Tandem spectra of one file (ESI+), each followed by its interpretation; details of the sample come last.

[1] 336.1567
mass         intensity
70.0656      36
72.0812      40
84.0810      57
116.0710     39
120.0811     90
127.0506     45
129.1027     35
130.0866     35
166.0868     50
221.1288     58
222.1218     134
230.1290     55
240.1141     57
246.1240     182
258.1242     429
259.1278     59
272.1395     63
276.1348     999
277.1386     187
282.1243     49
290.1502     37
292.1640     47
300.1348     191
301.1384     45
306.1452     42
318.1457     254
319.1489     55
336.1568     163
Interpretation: Ion C16H22N3O5+, likely [M+H]+ of C16H21N3O5; structure open. This scan alone may not settle the call. Confidence 0.86. It comes off at 1.3 min.
Fragment ions: m/z 336.1568 precursor; m/z 318.1457 C16H20N3O4+ (loss of H2O); m/z 306.1452 C15H20N3O4+ (loss of CH2O); m/z 300.1348 C16H18N3O3+ (loss of 2 H2O); m/z 282.1243 C16H16N3O2+ (loss of 3 H2O); m/z 276.1348 C14H18N3O3+ (loss of C2H4O2); m/z 272.1395 C15H18N3O2+ (loss of CH2O2 + H2O); m/z 258.1242 C14H16N3O2+ (loss of C2H6O3); m/z 246.1240 C13H16N3O2+ (loss of C3H6O3); m/z 240.1141 C14H14N3O+ (loss of C2H8O4); m/z 230.1290 C13H16N3O+; m/z 221.1288 C12H17N2O2+; m/z 166.0868 C9H12NO2+; m/z 127.0506 C5H7N2O2+; m/z 120.0811 C8H10N+; m/z 84.0810 C5H10N+

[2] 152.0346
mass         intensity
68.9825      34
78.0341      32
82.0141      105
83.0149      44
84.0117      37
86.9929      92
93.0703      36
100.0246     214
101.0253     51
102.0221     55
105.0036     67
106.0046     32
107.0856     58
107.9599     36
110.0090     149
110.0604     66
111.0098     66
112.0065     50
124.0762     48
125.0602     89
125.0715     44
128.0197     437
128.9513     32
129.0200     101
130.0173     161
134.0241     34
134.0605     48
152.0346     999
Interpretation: Small ions: 78.0341 C5H4N+. No formula scored well. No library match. It comes off at 1.3 min.

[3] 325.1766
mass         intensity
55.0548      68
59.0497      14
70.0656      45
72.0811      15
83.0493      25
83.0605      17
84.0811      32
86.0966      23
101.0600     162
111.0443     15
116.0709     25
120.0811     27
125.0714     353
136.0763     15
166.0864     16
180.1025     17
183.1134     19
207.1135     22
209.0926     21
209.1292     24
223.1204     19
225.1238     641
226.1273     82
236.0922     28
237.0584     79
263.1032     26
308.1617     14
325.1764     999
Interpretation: Small ions: 125.0714 C6H9N2O+, 101.0600 C5H9O2+, 84.0811 C5H10N+, 70.0656 C4H8N+, 55.0548 C4H7+. Formula candidates: C16H25N2O5+, score 0.48. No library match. It comes off at 1.3 min.

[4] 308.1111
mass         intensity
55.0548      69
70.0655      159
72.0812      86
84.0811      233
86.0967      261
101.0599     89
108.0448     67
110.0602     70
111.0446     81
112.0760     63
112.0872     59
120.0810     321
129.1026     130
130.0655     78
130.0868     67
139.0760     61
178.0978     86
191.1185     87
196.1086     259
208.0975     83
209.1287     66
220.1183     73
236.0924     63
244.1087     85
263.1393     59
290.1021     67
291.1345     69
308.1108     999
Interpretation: Ion formula probably C13H19NNaO6+. Another ion of the same compound would help confirm this. Confidence 0.89. It comes off at 1.3 min.
Fragment ions: m/z 308.1108 precursor; m/z 236.0924 C12H14NO4+ (loss of CH5NaO2); m/z 220.1183 C9H18NO5+ (loss of C4HNaO); m/z 208.0975 C11H14NO3+; m/z 139.0760 C8H11O2+; m/z 130.0868 C6H12NO2+; m/z 130.0655 C9H8N+; m/z 120.0810 C8H10N+; m/z 112.0760 C6H10NO+; m/z 111.0446 C6H7O2+; m/z 110.0602 C6H8NO+; m/z 108.0448 C6H6NO+; m/z 101.0599 C5H9O2+; m/z 86.0967 C5H12N+; m/z 84.0811 C5H10N+; m/z 72.0812 C4H10N+; m/z 70.0655 C4H8N+; m/z 55.0548 C4H7+

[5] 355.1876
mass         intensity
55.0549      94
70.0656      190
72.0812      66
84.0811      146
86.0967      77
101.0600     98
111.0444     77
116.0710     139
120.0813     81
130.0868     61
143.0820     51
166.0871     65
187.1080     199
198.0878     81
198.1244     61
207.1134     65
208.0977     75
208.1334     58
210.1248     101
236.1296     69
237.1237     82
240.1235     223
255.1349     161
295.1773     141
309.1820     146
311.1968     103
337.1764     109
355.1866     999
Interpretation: Ion C17H27N2O6+, likely [M+H]+ of C17H26N2O6; structure open. Confidence 0.81. It comes off at 1.3 min.
Fragment ions: m/z 355.1866 precursor; m/z 337.1764 C17H25N2O5+ (loss of H2O); m/z 311.1968 C16H27N2O4+ (loss of CO2); m/z 309.1820 C16H25N2O4+ (loss of CH2O2); m/z 255.1349 C12H19N2O4+; m/z 240.1235 C12H18NO4+; m/z 237.1237 C12H17N2O3+; m/z 236.1296 C13H18NO3+; m/z 210.1248 C12H18O3+•; m/z 208.1334 C12H18NO2+; m/z 208.0977 C11H14NO3+; m/z 207.1134 C11H15N2O2+; m/z 187.1080 C8H15N2O3+; m/z 166.0871 C9H12NO2+; m/z 143.0820 C6H11N2O2+; m/z 130.0868 C6H12NO2+; m/z 120.0813 C8H10N+; m/z 116.0710 C5H10NO2+; m/z 111.0444 C6H7O2+; m/z 101.0600 C5H9O2+; m/z 86.0967 C5H12N+; m/z 84.0811 C5H10N+; m/z 72.0812 C4H10N+; m/z 70.0656 C4H8N+; m/z 55.0549 C4H7+

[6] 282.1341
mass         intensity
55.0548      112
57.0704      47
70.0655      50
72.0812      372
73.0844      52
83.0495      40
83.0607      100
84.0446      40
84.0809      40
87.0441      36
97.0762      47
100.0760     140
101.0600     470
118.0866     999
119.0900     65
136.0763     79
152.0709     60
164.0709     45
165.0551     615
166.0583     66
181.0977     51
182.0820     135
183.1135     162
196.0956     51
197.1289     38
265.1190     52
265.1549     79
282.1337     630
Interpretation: Ion formula probably C14H20NO5+. Confidence 0.64. It comes off at 1.3 min.
Fragment ions: m/z 282.1337 precursor; m/z 182.0820 C9H12NO3+; m/z 165.0551 C9H9O3+; m/z 164.0709 C9H10NO2+; m/z 152.0709 C8H10NO2+; m/z 136.0763 C8H10NO+; m/z 118.0866 C5H12NO2+; m/z 101.0600 C5H9O2+; m/z 100.0760 C5H10NO+; m/z 84.0809 C5H10N+; m/z 83.0495 C5H7O+; m/z 72.0812 C4H10N+; m/z 70.0655 C4H8N+; m/z 57.0704 C4H9+; m/z 55.0548 C4H7+

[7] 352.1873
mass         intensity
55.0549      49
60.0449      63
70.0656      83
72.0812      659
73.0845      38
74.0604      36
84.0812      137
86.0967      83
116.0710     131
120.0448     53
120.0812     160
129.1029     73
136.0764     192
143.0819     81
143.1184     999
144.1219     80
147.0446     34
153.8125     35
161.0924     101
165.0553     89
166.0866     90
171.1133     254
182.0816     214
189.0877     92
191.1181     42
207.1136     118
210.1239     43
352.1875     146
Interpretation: [M+H]+ of C17H25N3O5; a weak lead is Ala-Val-Tyr, CC(N)C(=O)NC(C(=O)NC(Cc1ccc(O)cc1)C(=O)O)C(C)C or something close to it. Class: Polypeptides. Confidence 0.51. It comes off at 1.3 min.
Chance of each structure for C17H25N3O5 [M+H]+: Ala-Val-Tyr, CC(N)C(=O)NC(C(=O)NC(Cc1ccc(O)cc1)C(=O)O)C(C)C 0.51; Val-Ala-Tyr, CC(NC(=O)C(N)C(C)C)C(=O)NC(Cc1ccc(O)cc1)C(=O)O 0.10; Gly-Leu-Tyr, CC(C)CC(NC(=O)CN)C(=O)NC(Cc1ccc(O)cc1)C(=O)O 0.08; other 0.31
Fragment ions: m/z 352.1875 precursor; m/z 210.1239 C10H16N3O2+; m/z 207.1136 C11H15N2O2+; m/z 191.1181 C11H15N2O+; m/z 189.0877 C7H13N2O4+; m/z 182.0816 C9H12NO3+; m/z 171.1133 C8H15N2O2+; m/z 166.0866 C9H12NO2+; m/z 165.0553 C9H9O3+; m/z 161.0924 C6H13N2O3+; m/z 143.1184 C7H15N2O+; m/z 143.0819 C6H11N2O2+; m/z 136.0764 C8H10NO+; m/z 129.1029 C6H13N2O+; m/z 120.0812 C8H10N+; m/z 120.0448 C7H6NO+; m/z 116.0710 C5H10NO2+; m/z 86.0967 C5H12N+; m/z 84.0812 C5H10N+; m/z 72.0812 C4H10N+; m/z 70.0656 C4H8N+; m/z 60.0449 C2H6NO+; m/z 55.0549 C4H7+

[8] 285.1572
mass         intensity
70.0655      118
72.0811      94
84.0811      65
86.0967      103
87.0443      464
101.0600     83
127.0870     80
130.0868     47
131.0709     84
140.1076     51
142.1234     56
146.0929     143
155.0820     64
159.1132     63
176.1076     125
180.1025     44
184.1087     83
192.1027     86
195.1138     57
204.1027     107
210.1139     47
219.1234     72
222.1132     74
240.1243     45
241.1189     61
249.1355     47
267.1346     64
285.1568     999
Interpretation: Ion formula probably C12H21N4O4+. This scan alone may not settle the call. Confidence 0.67. It comes off at 1.3 min.
Fragment ions: m/z 285.1568 precursor; m/z 249.1355 C12H17N4O2+ (loss of 2 H2O); m/z 241.1189 C11H17N2O4+ (loss of CH4N2); m/z 210.1139 C11H16NO3+ (loss of CH5N3O); m/z 195.1138 C10H15N2O2+ (loss of C2H6N2O2); m/z 192.1027 C11H14NO2+ (loss of CH7N3O2); m/z 184.1087 C8H14N3O2+; m/z 180.1025 C10H14NO2+; m/z 176.1076 C11H14NO+; m/z 159.1132 C7H15N2O2+; m/z 155.0820 C7H11N2O2+; m/z 146.0929 C5H12N3O2+; m/z 142.1234 C8H16NO+; m/z 140.1076 C8H14NO+; m/z 131.0709 C6H11O3+; m/z 130.0868 C6H12NO2+; m/z 127.0870 C6H11N2O+; m/z 101.0600 C5H9O2+; m/z 87.0443 C4H7O2+; m/z 86.0967 C5H12N+; m/z 84.0811 C5H10N+; m/z 72.0811 C4H10N+; m/z 70.0655 C4H8N+

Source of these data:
Source: Homo sapiens
Acquired on: Q Exactive
Preparation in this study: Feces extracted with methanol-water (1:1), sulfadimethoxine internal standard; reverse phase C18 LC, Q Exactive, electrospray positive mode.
Extract: methanol-water (1:1)
Material: feces
Material form: lyophilized
Treatment: vegan diet
Method: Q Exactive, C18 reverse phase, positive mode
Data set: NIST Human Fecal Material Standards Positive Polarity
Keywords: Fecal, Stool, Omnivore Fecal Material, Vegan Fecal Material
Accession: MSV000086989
